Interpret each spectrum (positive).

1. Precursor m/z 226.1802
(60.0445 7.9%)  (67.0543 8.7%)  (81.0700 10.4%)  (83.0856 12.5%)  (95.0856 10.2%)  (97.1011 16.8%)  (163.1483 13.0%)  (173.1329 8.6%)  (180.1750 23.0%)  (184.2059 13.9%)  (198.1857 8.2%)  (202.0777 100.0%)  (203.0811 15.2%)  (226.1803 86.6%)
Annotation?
Ion formula C13H24NO2+; adduct and structure open. RT = 12.4 min

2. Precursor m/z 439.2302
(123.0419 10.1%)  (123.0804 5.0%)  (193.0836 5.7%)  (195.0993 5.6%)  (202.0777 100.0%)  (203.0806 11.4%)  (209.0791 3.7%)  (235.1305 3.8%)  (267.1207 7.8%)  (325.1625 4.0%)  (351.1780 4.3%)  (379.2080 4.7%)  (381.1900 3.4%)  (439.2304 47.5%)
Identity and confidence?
Best ion formula, uncertain: C21H36NaO8+. RT = 12.5 min.
Annotated peaks: 439.2304: C21H36NaO8+ precursor; 379.2080: C19H32NaO6+; 351.1780: C17H28NaO6+; 325.1625: C15H26NaO6+; 267.1207: C12H20NaO5+; 195.0993: C9H16NaO3+; 193.0836: C9H14NaO3+; 123.0419: C5H8NaO2+

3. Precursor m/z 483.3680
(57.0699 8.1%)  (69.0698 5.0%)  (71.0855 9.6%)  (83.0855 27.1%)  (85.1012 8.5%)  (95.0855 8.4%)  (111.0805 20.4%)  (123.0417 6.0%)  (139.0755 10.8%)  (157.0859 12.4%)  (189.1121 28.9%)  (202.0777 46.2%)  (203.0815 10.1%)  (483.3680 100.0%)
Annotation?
By mass alone: 157.0859 C8H13O3+, 139.0755 C8H11O2+, 111.0805 C7H11O+, 95.0855 C7H11+, 85.1012 C6H13+, 83.0855 C6H11+, 71.0855 C5H11+, 69.0698 C5H9+, 57.0699 C4H9+. No confident formula. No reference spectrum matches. RT = 11.8 min

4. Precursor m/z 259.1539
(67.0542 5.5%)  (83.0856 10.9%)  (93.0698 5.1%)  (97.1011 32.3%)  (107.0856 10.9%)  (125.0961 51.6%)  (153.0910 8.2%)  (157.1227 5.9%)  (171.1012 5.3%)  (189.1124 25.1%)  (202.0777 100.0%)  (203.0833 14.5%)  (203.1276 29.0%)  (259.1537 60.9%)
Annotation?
Neutral losses: C6H10O5 to 97.1011. By mass alone: 171.1012 C9H15O3+, 157.1227 C9H17O2+, 153.0910 C9H13O2+, 125.0961 C8H13O+, 107.0856 C8H11+, 97.1011 C7H13+, 93.0698 C7H9+, 83.0856 C6H11+, 67.0542 C5H7+. No confident formula. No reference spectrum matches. RT = 12.0 min

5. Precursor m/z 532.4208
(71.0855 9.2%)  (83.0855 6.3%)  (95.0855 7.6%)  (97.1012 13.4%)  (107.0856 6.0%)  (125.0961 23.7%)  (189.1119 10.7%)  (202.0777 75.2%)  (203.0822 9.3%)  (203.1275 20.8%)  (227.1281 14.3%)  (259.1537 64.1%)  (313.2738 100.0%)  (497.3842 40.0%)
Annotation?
C29H58NO7+; most likely C29H54O7 as [M+NH4]+. No structure assigned. Likely class: Glycerolipids. RT = 12.0 min.
Annotated peaks: 497.3842: C29H53O6+; 313.2738: C19H37O3+; 259.1537: C13H23O5+; 227.1281: C12H19O4+; 203.1275: C10H19O4+; 189.1119: C9H17O4+; 125.0961: C8H13O+; 107.0856: C8H11+; 97.1012: C7H13+; 95.0855: C7H11+; 83.0855: C6H11+; 71.0855: C5H11+
Candidates for C29H54O7 [M+NH4]+, with the chance of each: CCCCCCCCCCCCCCCC(=O)OCC(CO)OC(=O)CCCCCCCC(=O)OC (in silico): 0.05; CCCCCCCCCCCCCCCC(=O)OC(CO)COC(=O)CCCCCCCC(=O)OC (in silico): 0.05; not listed: 0.90

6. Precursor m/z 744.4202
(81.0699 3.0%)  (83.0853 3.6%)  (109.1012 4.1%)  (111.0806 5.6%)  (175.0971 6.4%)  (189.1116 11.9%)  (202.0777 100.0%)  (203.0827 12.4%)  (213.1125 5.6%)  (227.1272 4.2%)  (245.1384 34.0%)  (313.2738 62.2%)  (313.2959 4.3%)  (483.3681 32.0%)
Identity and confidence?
C34H66NO14S+; most likely C34H62O14S as [M+NH4]+. No structure assigned. Likely class: Glycerolipids. This scan alone may not settle the call. RT = 12.3 min.
Annotated peaks: 483.3681: C28H51O6+; 313.2738: C19H37O3+; 245.1384: C12H21O5+; 227.1272: C12H19O4+; 213.1125: C11H17O4+; 189.1116: C9H17O4+; 175.0971: C8H15O4+; 111.0806: C7H11O+; 109.1012: C8H13+

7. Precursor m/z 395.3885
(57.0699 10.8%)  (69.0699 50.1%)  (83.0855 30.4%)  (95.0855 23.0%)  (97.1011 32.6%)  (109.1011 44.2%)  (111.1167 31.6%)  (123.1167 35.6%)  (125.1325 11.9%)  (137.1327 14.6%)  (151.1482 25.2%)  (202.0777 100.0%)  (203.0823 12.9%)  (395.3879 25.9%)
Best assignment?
C26H51O2+; most likely C26H50O2 as [M+H]+. No structure assigned. RT = 12.0 min.
Annotated peaks: 395.3879: C26H51O2+ precursor; 151.1482: C11H19+; 137.1327: C10H17+; 125.1325: C9H17+; 123.1167: C9H15+; 111.1167: C8H15+; 109.1011: C8H13+; 97.1011: C7H13+; 95.0855: C7H11+; 83.0855: C6H11+; 69.0699: C5H9+; 57.0699: C4H9+

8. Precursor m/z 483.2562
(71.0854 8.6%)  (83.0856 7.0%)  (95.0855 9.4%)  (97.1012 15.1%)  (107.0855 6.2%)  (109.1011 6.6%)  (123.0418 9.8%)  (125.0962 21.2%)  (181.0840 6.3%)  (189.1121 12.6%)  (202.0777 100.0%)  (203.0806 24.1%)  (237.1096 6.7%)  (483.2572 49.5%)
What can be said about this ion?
By mass alone: 125.0962 C8H13O+, 109.1011 C8H13+, 107.0855 C8H11+, 97.1012 C7H13+, 95.0855 C7H11+, 83.0856 C6H11+, 71.0854 C5H11+. No confident formula. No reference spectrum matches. RT = 12.0 min

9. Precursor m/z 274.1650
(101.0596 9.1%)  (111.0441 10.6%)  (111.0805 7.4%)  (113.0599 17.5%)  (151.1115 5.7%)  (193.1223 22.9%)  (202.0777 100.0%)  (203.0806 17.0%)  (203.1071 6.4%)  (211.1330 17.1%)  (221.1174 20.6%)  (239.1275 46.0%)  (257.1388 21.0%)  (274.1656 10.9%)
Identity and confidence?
C13H24NO5+; most likely C13H20O5 as [M+NH4]+. No structure assigned. RT = 12.1 min.
Annotated peaks: 274.1656: C13H24NO5+ precursor; 257.1388: C13H21O5+; 239.1275: C13H19O4+; 221.1174: C13H17O3+; 211.1330: C12H19O3+; 203.1071: C13H15O2+; 193.1223: C12H17O2+; 151.1115: C10H15O+; 113.0599: C6H9O2+; 111.0805: C7H11O+; 111.0441: C6H7O2+; 101.0596: C5H9O2+

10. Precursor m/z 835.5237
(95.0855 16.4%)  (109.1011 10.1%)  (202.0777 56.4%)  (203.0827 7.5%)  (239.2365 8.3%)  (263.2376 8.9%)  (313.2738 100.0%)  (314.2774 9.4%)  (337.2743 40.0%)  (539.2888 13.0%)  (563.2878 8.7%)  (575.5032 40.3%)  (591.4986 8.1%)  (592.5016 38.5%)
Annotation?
By mass alone: 109.1011 C8H13+, 95.0855 C7H11+. No confident formula. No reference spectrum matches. RT = 12.2 min

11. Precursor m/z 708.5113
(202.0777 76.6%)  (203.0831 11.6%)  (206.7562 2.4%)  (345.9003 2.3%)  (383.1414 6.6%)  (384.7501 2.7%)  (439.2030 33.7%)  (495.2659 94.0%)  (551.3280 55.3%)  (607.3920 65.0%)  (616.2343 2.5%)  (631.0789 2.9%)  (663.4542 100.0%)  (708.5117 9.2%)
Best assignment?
Neutral losses: C2H7N to 663.4542. Ranked ion formulas (unconfirmed): C44H71NO4P+ (score 0.21, explains 85%). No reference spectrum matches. RT = 12.2 min

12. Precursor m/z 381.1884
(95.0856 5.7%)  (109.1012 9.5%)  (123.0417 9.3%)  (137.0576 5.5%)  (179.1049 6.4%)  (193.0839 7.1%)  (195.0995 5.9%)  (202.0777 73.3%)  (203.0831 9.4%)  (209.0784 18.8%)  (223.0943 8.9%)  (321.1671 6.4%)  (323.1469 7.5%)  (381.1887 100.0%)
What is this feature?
C18H30NaO7+; most likely C18H30O7 as [M+Na]+. No structure assigned. RT = 12.3 min

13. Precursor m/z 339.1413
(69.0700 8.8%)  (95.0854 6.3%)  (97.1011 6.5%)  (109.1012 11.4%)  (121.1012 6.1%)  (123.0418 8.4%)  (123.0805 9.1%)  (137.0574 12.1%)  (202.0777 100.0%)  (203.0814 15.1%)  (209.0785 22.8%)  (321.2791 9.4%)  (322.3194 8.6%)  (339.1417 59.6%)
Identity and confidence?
C15H24NaO7+; most likely C15H24O7 as [M+Na]+. No structure assigned. RT = 12.4 min

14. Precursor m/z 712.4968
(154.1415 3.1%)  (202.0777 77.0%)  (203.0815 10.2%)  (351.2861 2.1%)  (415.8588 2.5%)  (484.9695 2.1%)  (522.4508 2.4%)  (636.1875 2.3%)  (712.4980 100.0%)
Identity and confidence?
Likely the lipid HexCer 31:1;O4 (C37H71NO10, [M+Na]+). Another ion of the same compound would help confirm this. RT = 12.4 min

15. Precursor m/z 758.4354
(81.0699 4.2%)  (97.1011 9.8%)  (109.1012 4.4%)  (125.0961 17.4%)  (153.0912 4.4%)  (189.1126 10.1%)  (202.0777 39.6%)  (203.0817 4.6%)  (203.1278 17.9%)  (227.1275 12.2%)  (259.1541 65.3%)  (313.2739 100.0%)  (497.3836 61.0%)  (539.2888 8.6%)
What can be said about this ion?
By mass alone: 125.0961 C8H13O+, 97.1011 C7H13+. No confident formula. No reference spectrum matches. RT = 12.5 min

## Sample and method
Listed for the study as a whole: Synechococcus, environmental samples
Mass spectrometer: Orbitrap Exploris 480
Sample metadata: method: Pos mode, MS2, Orbitrap Exploris 480, C18; material: DOM extract with high algal extract (45 ug)
Data set: DOM Interlab Ring Trial LCMS - Lab 26
Tags: LCMS, DOM, Algal, Interlab
